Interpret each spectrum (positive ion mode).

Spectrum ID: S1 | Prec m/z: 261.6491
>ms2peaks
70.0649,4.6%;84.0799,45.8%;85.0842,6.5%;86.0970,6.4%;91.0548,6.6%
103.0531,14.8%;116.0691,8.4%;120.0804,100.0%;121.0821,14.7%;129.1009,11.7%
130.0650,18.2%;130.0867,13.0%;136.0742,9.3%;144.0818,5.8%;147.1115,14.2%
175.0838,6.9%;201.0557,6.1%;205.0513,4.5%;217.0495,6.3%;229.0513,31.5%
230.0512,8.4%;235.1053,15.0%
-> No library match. Formula: undetermined. RT 2.5 min.

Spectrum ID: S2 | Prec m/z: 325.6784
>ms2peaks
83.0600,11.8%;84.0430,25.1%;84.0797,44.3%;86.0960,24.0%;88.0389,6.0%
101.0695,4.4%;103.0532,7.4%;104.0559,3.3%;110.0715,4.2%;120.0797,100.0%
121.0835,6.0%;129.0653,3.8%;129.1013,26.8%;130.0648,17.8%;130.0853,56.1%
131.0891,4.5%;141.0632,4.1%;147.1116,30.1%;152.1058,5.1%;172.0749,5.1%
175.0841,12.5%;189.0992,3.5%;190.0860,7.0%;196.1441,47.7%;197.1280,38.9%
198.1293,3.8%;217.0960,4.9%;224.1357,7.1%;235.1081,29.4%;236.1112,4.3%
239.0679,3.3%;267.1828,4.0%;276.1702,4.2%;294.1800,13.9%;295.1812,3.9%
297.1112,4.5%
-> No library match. Formula: undetermined. Low-mass fragments fit 120.0797 C8H10N+, 103.0532 C8H7+, 88.0389 C3H6NO2+, 86.0960 C5H12N+, 84.0797 C5H10N+, 83.0600 C4H7N2+. Commonly read as 120.0797 (phenylalanine immonium), 86.0960 (leucine or isoleucine immonium), 84.0797 (lysine or pipecolate immonium), though other structures fit. RT 2.7 min.

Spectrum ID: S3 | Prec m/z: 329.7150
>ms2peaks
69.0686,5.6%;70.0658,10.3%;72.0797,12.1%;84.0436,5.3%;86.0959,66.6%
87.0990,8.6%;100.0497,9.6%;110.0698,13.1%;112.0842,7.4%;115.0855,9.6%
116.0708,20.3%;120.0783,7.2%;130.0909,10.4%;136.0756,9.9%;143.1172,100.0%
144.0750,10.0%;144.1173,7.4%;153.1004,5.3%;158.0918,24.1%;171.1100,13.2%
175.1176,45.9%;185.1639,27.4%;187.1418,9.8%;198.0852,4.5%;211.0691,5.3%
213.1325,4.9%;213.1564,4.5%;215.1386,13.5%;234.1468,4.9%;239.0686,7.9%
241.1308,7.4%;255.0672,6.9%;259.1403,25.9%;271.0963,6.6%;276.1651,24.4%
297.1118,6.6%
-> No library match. Formula: undetermined. Low-mass fragments fit 116.0708 C5H10NO2+, 115.0855 C5H11N2O+, 86.0959 C5H12N+, 84.0436 C4H6NO+, 72.0797 C4H10N+, 70.0658 C4H8N+, 69.0686 C5H9+. Commonly read as 86.0959 (leucine or isoleucine immonium), though other structures fit. RT 2.7 min.

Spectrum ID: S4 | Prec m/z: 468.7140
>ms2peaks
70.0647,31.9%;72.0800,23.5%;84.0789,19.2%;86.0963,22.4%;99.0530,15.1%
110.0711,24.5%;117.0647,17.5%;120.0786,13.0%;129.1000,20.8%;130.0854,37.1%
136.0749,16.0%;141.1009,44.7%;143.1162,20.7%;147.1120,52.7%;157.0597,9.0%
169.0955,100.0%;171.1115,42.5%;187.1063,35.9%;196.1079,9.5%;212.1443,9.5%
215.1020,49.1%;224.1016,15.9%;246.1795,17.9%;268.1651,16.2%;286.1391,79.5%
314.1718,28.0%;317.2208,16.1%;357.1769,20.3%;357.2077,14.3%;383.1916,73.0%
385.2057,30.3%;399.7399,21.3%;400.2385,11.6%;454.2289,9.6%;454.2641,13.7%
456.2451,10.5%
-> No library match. Formula: undetermined. Low-mass fragments fit 117.0647 C4H9N2O2+, 86.0963 C5H12N+, 84.0789 C5H10N+, 72.0800 C4H10N+, 70.0647 C4H8N+. Commonly read as 86.0963 (leucine or isoleucine immonium), 84.0789 (lysine or pipecolate immonium), 70.0647 (proline immonium), though other structures fit. RT 2.8 min.

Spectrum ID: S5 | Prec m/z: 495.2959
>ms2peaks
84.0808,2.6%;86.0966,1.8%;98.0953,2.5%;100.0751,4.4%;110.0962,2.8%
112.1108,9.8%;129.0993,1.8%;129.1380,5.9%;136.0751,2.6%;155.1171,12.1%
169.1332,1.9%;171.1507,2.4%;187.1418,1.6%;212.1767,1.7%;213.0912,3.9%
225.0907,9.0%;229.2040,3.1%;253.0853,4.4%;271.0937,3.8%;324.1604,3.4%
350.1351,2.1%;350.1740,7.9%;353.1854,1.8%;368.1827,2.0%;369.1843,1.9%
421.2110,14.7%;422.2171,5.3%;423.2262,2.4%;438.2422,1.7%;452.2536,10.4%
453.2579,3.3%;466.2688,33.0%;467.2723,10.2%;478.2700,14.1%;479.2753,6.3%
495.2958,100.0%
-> C28H39N4O4+; most likely C28H38N4O4 as [M+H]+. No structure assigned. RT 2.8 min.
Annotated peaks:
- 84.0808: C5H10N+
- 86.0966: C5H12N+
- 98.0953: C6H12N+
- 100.0751: C5H10NO+
- 110.0962: C7H12N+
- 112.1108: C7H14N+
- 129.1380: C7H17N2+
- 136.0751: C8H10NO+
- 155.1171: C8H15N2O+
- 169.1332: C9H17N2O+
- 187.1418: C9H19N2O2+
- 225.0907: C15H13O2+
- 253.0853: C16H13O3+
- 350.1351: C21H20NO4+ (C7H19N3 lost)
- 350.1740: C22H24NO3+ (C6H15N3O lost)
- 368.1827: C22H26NO4+ (C6H13N3 lost)
- 369.1843: C26H25O2+ (C2H14N4O2 lost)
- 421.2110: C25H29N2O4+ (C3H10N2 lost)
- 423.2262: C25H31N2O4+ (C3H8N2 lost)
- 452.2536: C26H34N3O4+ (C2H5N lost)
- 466.2688: C27H36N3O4+ (CH3N lost)
- 495.2958: precursor
Possible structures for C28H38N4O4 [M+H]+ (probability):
- O=C1CC2NCCCNCCCCN(CCCN1)C(=O)CCc1ccc(O)c(c1)Oc1ccc2cc1 (in silico), p=0.17
- other, p=0.83

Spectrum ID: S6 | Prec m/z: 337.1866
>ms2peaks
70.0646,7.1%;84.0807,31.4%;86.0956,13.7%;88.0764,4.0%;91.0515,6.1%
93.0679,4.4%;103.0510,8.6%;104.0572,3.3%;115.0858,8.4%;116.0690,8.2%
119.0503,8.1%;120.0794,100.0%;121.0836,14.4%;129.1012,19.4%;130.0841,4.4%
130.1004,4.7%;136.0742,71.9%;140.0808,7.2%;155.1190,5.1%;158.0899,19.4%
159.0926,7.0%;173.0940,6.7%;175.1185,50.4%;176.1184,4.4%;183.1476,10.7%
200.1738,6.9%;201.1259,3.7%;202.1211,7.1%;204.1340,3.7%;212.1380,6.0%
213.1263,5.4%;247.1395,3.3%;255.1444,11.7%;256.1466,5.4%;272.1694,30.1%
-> Tentatively Sinapoylagmatine, COc1cc(C=CC(=O)NCCCCN=C(N)N)cc(OC)c1O (C16H24N4O4, [M+H]+). A better scan would help confirm this. RT 3.0 min.
Annotated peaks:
- 70.0646: C4H8N+
- 84.0807: C5H10N+
- 86.0956: C5H12N+
- 115.0858: C5H11N2O+
- 116.0690: C5H10NO2+
- 120.0794: C8H10N+
- 129.1012: C6H13N2O+
- 136.0742: C8H10NO+
- 140.0808: C6H10N3O+ (C10H15NO3 lost)
- 158.0899: C6H12N3O2+ (C10H13NO2 lost)
- 173.0940: C12H13O+ (C4H12N4O3 lost)
- 175.1185: C6H15N4O2+ (C10H10O2 lost)
- 183.1476: C10H19N2O+ (C6H6N2O3 lost)
- 200.1738: C10H22N3O+ (C6H3NO3 lost)
- 202.1211: C13H16NO+ (C3H9N3O3 lost)
- 212.1380: C10H18N3O2+ (C6H7NO2 lost)
Possible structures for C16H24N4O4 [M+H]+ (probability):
- Sinapoylagmatine, COc1cc(C=CC(=O)NCCCCN=C(N)N)cc(OC)c1O, p=0.53
- other, p=0.47

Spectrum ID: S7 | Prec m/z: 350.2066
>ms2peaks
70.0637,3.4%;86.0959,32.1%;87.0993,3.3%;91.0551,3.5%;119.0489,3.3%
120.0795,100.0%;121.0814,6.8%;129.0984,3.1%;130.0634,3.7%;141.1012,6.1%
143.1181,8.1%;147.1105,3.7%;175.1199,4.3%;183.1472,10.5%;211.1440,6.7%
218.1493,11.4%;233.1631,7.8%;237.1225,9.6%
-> Ion formula probably C18H28N3O4+. The call may need more than this one scan. RT 3.0 min.
Annotated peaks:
- 86.0959: C5H12N+
- 120.0795: C8H10N+
- 141.1012: C7H13N2O+
- 183.1472: C10H19N2O+ (C8H9NO3 lost)
- 211.1440: C11H19N2O2+ (C7H9NO2 lost)
- 233.1631: C14H21N2O+ (C4H7NO3 lost)
- 237.1225: C12H17N2O3+ (C6H11NO lost)

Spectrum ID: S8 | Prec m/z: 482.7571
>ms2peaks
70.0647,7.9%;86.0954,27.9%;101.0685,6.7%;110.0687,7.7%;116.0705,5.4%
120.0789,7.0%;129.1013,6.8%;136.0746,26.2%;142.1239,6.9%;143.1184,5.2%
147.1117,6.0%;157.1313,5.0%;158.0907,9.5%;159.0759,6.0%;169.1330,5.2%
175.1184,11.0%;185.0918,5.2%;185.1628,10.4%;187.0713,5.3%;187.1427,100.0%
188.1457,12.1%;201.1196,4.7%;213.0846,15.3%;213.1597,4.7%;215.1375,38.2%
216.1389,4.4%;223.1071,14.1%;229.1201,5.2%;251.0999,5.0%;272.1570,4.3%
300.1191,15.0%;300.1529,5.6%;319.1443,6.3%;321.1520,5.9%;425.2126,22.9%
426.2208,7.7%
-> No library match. Formula: undetermined. Low-mass fragments fit 169.1330 C9H17N2O+, 116.0705 C5H10NO2+, 86.0954 C5H12N+, 70.0647 C4H8N+. Commonly read as 86.0954 (leucine or isoleucine immonium), though other structures fit. RT 3.1 min.

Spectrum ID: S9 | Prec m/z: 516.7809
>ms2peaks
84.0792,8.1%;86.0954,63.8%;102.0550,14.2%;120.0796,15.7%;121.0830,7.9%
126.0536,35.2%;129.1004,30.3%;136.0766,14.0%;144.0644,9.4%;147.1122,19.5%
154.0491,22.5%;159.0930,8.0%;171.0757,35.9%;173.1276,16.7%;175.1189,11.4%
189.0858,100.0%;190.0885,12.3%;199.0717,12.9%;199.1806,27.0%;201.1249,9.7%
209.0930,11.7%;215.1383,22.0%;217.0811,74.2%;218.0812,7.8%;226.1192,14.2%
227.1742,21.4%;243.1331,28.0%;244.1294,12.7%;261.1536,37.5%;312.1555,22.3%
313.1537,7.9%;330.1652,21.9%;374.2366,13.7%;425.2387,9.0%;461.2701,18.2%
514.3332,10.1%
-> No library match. Formula: undetermined. Low-mass fragments fit 144.0644 C6H10NO3+, 120.0796 C8H10N+, 102.0550 C4H8NO2+, 86.0954 C5H12N+, 84.0792 C5H10N+. Commonly read as 120.0796 (phenylalanine immonium), 86.0954 (leucine or isoleucine immonium), though other structures fit. RT 3.2 min.

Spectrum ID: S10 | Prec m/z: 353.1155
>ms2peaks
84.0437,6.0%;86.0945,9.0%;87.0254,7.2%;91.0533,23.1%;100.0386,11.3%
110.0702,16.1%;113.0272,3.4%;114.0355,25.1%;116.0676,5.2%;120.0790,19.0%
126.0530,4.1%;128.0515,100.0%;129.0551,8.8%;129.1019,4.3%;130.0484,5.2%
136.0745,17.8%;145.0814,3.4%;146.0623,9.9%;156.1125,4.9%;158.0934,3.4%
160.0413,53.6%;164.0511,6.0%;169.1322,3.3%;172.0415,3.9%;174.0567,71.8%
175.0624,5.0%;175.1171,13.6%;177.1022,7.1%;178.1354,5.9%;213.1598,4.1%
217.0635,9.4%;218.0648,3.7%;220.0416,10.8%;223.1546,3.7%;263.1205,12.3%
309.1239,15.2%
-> Tentatively Benzylpenicilloic acid, CC1(C)SC(C(NC(=O)Cc2ccccc2)C(=O)O)NC1C(=O)O (C16H20N2O5S, [M+H]+). Likely class: Carboxylic acids and derivatives. RT 3.3 min.
Annotated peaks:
- 84.0437: C4H6NO+
- 86.0945: C5H12N+
- 87.0254: C4H7S+
- 91.0533: C7H7+
- 100.0386: C4H6NO2+
- 114.0355: C5H8NS+
- 120.0790: C8H10N+
- 126.0530: C6H8NO2+
- 128.0515: C6H10NS+
- 129.1019: C6H13N2O+
- 130.0484: C5H8NO3+
- 136.0745: C8H10NO+
- 146.0623: C6H12NOS+
- 160.0413: C6H10NO2S+ (C10H11NO3 lost)
- 164.0511: C9H10NS+ (C7H11NO5 lost)
- 174.0567: C7H12NO2S+ (C9H9NO3 lost)
- 217.0635: C8H13N2O3S+ (C8H8O2 lost)
- 220.0416: C11H10NO2S+ (C5H11NO3 lost)
- 263.1205: C14H19N2OS+ (C2H2O4 lost)
- 309.1239: C15H21N2O3S+ (CO2 lost)
Possible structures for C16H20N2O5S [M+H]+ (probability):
- Benzylpenicilloic acid, CC1(C)SC(C(NC(=O)Cc2ccccc2)C(=O)O)NC1C(=O)O, p=0.66
- CC1(C)C(C(=O)O)N2C(=O)C(NC(=O)Cc3ccccc3)C2[SH]1O, p=0.07
- other, p=0.27

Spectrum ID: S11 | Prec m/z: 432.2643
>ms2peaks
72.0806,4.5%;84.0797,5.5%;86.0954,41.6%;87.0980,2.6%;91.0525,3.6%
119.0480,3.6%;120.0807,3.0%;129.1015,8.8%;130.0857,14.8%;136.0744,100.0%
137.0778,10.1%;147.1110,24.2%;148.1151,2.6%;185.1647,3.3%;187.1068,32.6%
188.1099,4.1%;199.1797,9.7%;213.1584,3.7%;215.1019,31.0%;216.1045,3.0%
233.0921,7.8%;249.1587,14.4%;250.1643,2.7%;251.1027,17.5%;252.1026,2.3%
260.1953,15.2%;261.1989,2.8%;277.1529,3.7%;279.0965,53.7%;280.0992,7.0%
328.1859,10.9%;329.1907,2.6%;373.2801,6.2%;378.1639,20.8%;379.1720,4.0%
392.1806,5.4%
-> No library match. Formula: undetermined. Low-mass fragments fit 147.1110 C6H15N2O2+, 130.0857 C6H12NO2+, 86.0954 C5H12N+, 84.0797 C5H10N+. Commonly read as 86.0954 (leucine or isoleucine immonium), though other structures fit. RT 3.4 min.

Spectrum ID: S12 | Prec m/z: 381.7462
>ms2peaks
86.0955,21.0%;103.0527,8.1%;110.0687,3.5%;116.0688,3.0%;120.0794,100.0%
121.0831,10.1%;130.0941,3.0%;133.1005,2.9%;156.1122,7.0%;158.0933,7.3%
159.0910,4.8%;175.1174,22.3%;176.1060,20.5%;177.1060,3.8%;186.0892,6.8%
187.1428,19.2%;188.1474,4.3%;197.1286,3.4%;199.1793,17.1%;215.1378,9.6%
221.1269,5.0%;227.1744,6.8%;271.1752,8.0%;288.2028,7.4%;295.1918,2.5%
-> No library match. Formula: undetermined. Low-mass fragments fit 120.0794 C8H10N+, 86.0955 C5H12N+. Commonly read as 120.0794 (phenylalanine immonium), 86.0955 (leucine or isoleucine immonium), though other structures fit. RT 3.6 min.

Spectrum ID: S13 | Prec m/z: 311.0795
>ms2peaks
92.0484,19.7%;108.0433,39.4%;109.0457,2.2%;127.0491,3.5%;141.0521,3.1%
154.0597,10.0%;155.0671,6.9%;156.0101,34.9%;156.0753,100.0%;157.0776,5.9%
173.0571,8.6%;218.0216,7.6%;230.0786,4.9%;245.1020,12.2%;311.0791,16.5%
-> Likely Sulfadimethoxine, COc1cc(NS(=O)(=O)c2ccc(N)cc2)nc(OC)n1 (C12H14N4O4S, [M+H]+). RT 3.8 min.
Annotated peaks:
- 92.0484: C6H6N+ from *c1ccc(N)cc1
- 108.0433: C6H6NO+
- 154.0597: C6H8N3O2+ from *Nc1cc(OC)nc(OC)n1
- 156.0101: C6H6NO2S+ from *S(=O)(=O)c1ccc(N)cc1
- 156.0753: C6H10N3O2+ from *Nc1cc(OC)nc(OC)n1
- 218.0216: C6H8N3O4S+ from *S(=O)(=O)Nc1cc(OC)nc(OC)n1
- 245.1020: C12H13N4O2+ (H2O2S lost)
- 311.0791: precursor
Possible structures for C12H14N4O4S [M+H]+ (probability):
- Sulfadimethoxine, COc1cc(NS(=O)(=O)c2ccc(N)cc2)nc(OC)n1, p=0.79
- sulphamoprine, COc1cc(OC)nc(NS(=O)(=O)c2ccc(N)cc2)n1, p=0.09
- Sulfadoxine, COc1ncnc(NS(=O)(=O)c2ccc(N)cc2)c1OC, p=0.05
- other, p=0.07

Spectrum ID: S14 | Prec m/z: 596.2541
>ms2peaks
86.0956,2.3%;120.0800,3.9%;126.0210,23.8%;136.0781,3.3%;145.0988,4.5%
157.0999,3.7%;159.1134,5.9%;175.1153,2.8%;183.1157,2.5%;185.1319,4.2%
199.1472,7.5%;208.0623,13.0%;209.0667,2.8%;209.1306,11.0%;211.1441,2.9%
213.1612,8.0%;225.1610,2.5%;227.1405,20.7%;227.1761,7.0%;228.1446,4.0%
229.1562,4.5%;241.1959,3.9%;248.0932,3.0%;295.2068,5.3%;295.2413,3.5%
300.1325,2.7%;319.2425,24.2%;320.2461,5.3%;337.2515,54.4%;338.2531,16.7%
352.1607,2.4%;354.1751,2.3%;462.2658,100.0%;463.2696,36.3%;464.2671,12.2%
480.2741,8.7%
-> [M+H]+ of C26H45NO10S2; a weak lead is 3-Sulfocholyltaurine, CC(CCC(=O)NCCS(=O)(=O)O)C1CCC2C3C(O)CC4CC(OS(=O)(=O)O)CCC4(C)C3CC(O)C12C or something close to it. RT 4.0 min.
Annotated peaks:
- 126.0210: C2H8NO3S+
- 145.0988: C11H13+
- 185.1319: C14H17+
- 199.1472: C15H19+
- 208.0623: C7H14NO4S+
- 209.1306: C16H17+
- 213.1612: C16H21+
- 227.1405: C16H19O+
- 227.1761: C17H23+
- 229.1562: C16H21O+
- 295.2068: C18H31OS+
- 319.2425: C21H35S+
- 464.2671: C22H42NO7S+ (C4H4O3S lost)
Possible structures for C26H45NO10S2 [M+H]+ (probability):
- 3-Sulfocholyltaurine, CC(CCC(=O)NCCS(=O)(=O)O)C1CCC2C3C(O)CC4CC(OS(=O)(=O)O)CCC4(C)C3CC(O)C12C, p=0.40
- CC(CCC(=O)NCCS(=O)(=O)O)C1CCC2C3C(OS(=O)(=O)O)CC4CC(O)CCC4(C)C3CC(O)C12C, p=0.13
- CC(CCC(=O)NCCS(=O)(=O)O)C1CCC2C3C(OS(=O)(=O)O)C(O)C4CC(O)CCC4(C)C3CCC12C, p=0.06
- other, p=0.41

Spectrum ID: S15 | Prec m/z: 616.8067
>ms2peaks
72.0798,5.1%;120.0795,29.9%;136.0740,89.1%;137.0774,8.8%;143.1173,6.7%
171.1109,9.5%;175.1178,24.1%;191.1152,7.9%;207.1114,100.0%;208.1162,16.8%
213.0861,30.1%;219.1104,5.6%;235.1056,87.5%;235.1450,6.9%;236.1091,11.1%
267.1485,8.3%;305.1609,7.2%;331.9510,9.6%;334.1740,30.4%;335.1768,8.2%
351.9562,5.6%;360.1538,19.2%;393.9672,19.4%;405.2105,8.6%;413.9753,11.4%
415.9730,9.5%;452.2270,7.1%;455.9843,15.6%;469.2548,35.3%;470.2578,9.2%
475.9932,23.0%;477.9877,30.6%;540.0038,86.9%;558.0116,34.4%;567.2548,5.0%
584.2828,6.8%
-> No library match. Formula: undetermined. Low-mass fragments fit 143.1173 C7H15N2O+, 120.0795 C8H10N+, 72.0798 C4H10N+. Commonly read as 120.0795 (phenylalanine immonium), though other structures fit. RT 4.1 min.

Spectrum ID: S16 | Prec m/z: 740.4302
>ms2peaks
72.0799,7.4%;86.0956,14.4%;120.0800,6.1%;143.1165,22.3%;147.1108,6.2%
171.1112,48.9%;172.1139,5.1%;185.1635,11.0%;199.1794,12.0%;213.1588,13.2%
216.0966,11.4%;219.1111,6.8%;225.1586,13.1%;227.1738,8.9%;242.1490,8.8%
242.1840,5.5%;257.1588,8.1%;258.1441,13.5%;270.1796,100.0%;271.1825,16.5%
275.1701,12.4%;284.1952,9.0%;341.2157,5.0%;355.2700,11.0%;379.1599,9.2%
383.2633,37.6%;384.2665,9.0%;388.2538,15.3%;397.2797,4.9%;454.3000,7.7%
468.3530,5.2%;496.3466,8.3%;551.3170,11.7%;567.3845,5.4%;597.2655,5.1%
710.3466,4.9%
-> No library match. Formula: undetermined. Low-mass fragments fit 147.1108 C6H15N2O2+, 120.0800 C8H10N+, 86.0956 C5H12N+, 72.0799 C4H10N+. RT 4.3 min.

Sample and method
Organism: Mus musculus
Acquired on: maXis
Study design: Fecal metabolomics of mice in a study of how CRTAM modulation affects the balance between gut microbiota and the mucosal immune system, at baseline and during enteric Salmonella infection. Fecal samples were collected from individual mice at several days around infection, alongside extraction blanks.
Sex: female
Health: unhealthy (Salmonella infected)
Time: day 15
Treatment: Salmonella infection
Method: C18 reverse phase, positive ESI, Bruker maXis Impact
Material: feces
Extract: 50% methanol
Title: SEED - Mouse Fecal Samples
